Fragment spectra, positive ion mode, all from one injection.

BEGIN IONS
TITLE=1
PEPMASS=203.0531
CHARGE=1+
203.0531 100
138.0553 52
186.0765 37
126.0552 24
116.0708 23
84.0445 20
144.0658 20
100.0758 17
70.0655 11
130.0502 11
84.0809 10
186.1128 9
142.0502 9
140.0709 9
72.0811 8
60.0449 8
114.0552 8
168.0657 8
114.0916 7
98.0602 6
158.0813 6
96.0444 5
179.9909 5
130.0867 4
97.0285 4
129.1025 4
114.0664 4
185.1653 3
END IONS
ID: Low-mass fragments fit 138.0553 C7H8NO2+, 130.0502 C5H8NO3+, 126.0552 C6H8NO2+, 84.0445 C4H6NO+, 60.0449 C2H6NO+. Often a marker: 84.0445 (glutamate or glutamine fragment); isomers are possible. RT 0.2 min.

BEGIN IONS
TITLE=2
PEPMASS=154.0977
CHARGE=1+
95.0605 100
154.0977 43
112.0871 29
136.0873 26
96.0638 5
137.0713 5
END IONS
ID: [M+H]+ of C7H11N3O, probably N-Acetylhistamine, CC(=O)NCCc1c[nH]cn1. Estimated probability 0.88. RT 0.3 min.
Candidates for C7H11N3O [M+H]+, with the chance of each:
  N-Acetylhistamine, CC(=O)NCCc1c[nH]cn1 (88%)
  other (12%)

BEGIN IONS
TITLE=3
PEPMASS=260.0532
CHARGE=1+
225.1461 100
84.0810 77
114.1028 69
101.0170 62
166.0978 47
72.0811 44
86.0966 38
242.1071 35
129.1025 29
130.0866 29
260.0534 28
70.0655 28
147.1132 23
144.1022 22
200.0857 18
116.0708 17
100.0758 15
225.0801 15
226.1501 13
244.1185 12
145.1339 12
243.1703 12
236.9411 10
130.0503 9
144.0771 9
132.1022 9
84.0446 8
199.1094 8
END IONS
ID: Tentative composition C6H15NO8P+. This scan alone may not settle the call. RT 0.3 min.

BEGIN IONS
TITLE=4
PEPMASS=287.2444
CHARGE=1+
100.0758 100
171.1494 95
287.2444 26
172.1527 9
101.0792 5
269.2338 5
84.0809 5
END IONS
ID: [M+H]+ of C14H30N4O2, probably N1,N12-Diacetylspermine, CC(=O)NCCCNCCCCNCCCNC(C)=O. Class: Carboximidic acids and derivatives. Estimated probability 0.73. RT 0.3 min.
Candidates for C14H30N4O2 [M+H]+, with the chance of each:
  N1,N12-Diacetylspermine, CC(=O)NCCCNCCCCNCCCNC(C)=O (73%)
  other (27%)

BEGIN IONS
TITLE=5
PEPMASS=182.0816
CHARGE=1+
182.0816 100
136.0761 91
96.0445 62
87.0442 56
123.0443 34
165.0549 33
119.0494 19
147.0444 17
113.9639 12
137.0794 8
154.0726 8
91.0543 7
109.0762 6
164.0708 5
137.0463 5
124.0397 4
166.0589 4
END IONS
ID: Tentatively Tyrosine, NC(Cc1ccc(O)cc1)C(=O)O (C9H11NO3, [M+H]+). Estimated probability 0.68. RT 0.3 min.
Candidates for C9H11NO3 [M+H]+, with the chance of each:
  Tyrosine, NC(Cc1ccc(O)cc1)C(=O)O (68%)
  other (32%)

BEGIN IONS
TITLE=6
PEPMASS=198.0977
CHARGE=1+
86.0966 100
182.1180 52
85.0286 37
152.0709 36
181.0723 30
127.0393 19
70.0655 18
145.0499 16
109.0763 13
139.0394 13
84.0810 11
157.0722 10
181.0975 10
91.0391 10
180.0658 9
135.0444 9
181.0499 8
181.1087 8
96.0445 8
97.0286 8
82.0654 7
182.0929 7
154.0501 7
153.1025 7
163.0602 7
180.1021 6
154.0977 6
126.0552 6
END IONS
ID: Tentative composition C6H16NO6+. This scan alone may not settle the call. Estimated probability 0.86. RT 0.3 min.

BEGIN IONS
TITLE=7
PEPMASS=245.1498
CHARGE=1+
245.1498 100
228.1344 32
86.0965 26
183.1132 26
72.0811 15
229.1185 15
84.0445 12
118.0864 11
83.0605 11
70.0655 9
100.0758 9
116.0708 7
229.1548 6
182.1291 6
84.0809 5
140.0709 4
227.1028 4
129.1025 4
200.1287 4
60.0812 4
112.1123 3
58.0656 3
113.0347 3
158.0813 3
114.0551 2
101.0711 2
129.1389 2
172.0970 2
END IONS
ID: Likely formula C11H20N2O4 ([M+H]+, ion C11H21N2O4+). Estimated probability 0.74. RT 0.3 min.

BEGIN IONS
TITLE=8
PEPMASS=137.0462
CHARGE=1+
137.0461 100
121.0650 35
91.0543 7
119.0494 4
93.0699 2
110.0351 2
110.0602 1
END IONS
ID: Composition C5H5N4O+; not identified further. RT 0.3 min.

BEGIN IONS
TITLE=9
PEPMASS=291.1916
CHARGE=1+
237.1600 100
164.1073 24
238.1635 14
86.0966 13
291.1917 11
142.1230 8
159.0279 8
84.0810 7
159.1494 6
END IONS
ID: Tentative composition C13H27N2O5+. Estimated probability 0.51. RT 0.4 min.
Candidates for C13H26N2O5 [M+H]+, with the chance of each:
  CCC(=O)NCCCCCNCC(=O)C(O)C(O)CO (in silico) (13%)
  other (87%)

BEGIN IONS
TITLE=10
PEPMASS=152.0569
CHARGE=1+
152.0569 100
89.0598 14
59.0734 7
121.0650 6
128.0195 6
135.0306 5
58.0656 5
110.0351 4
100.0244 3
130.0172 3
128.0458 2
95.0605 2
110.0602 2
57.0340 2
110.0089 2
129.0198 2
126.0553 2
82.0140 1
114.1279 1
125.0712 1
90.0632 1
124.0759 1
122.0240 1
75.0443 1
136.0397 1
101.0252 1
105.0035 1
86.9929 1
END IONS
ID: Composition C5H6N5O+; not identified further. RT 0.4 min.

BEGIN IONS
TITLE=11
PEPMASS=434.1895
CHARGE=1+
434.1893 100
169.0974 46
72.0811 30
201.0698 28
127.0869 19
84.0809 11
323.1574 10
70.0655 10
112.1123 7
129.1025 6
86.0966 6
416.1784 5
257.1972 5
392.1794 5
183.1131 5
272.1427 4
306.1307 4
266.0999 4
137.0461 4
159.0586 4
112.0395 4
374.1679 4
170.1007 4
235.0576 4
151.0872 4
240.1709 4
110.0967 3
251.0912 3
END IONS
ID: Likely formula C17H31N5O4S2 ([M+H]+, ion C17H32N5O4S2+). Class: Carboxylic acids and derivatives. Estimated probability 0.86. RT 0.4 min.

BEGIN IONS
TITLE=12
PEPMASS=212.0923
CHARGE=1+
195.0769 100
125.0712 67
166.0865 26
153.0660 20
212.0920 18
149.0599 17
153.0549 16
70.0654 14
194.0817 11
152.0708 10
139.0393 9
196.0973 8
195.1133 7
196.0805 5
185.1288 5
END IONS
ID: Tentative composition C10H14NO4+. Much of the strong signal is not assigned to this ion. RT 0.4 min.

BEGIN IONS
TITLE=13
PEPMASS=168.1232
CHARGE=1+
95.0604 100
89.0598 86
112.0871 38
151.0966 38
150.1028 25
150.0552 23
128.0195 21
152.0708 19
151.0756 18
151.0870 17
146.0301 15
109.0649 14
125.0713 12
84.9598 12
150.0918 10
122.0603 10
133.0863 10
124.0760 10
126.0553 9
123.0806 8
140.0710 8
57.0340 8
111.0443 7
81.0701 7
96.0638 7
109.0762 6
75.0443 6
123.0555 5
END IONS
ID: Likely formula C6H14O4 ([M+NH4]+, ion C6H18NO4+). Much of the strong signal is not assigned to this ion. RT 0.4 min.

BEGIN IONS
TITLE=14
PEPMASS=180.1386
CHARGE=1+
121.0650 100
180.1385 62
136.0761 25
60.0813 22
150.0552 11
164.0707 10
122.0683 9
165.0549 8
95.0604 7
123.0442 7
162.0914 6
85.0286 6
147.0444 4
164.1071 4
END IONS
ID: [M]+ of C11H18NO, probably Candicine, C[N+](C)(C)CCc1ccc(O)cc1. Class: Benzene and substituted derivatives. Estimated probability 0.78. RT 0.4 min.
Candidates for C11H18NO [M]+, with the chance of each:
  Candicine, C[N+](C)(C)CCc1ccc(O)cc1 (78%)
  other (22%)

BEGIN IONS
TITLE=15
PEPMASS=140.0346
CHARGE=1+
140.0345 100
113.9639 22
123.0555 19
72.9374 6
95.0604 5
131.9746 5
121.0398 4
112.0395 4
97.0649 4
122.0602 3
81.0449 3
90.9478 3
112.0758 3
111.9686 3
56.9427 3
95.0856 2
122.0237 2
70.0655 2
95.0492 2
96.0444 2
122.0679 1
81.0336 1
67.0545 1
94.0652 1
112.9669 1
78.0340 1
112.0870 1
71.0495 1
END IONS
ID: Tentative composition C6H6NO3+. RT 0.4 min.

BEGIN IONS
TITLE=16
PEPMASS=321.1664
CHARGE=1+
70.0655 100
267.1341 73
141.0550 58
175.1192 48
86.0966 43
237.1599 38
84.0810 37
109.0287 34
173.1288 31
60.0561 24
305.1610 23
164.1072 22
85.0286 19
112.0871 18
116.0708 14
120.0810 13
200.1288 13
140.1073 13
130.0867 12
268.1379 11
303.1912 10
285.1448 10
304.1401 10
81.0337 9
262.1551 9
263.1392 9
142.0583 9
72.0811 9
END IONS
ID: Tentative composition C13H25N2O7+. This scan alone may not settle the call. Estimated probability 0.84. RT 0.5 min.

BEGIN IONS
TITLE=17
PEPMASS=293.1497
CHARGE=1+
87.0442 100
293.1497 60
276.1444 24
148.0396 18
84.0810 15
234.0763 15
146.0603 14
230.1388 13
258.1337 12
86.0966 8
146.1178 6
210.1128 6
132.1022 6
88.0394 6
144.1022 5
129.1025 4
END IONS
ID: Likely formula C15H21N2O4 ([M]+, ion C15H21N2O4+). Estimated probability 0.83. RT 0.5 min.
Candidates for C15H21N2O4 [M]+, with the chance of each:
  C[N+](C)(C)CCOC(=O)CC1(O)C(=O)Nc2ccccc21 (in silico) (23%)
  other (77%)

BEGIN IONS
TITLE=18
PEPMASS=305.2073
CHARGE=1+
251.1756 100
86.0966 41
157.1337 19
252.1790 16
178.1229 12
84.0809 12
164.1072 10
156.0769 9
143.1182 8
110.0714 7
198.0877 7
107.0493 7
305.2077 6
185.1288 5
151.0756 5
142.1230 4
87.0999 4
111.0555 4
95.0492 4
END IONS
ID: Tentative composition C14H29N2O5+. Estimated probability 0.68. RT 0.5 min.

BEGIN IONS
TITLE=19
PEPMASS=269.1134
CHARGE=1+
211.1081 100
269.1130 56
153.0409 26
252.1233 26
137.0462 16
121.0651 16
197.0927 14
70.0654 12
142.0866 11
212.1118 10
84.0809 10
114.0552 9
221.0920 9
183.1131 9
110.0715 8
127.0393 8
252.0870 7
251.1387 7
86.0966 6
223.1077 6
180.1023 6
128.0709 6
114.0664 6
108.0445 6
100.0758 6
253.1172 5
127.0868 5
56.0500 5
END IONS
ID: Tentative composition C12H17N2O5+. This scan alone may not settle the call. Estimated probability 0.69. RT 0.5 min.

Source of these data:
Organism or sample type: Homo sapiens
Acquired on: Q Exactive
Study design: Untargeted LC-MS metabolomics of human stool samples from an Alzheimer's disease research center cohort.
Material: stool
Data set: U19 Stanford ADRC Samples
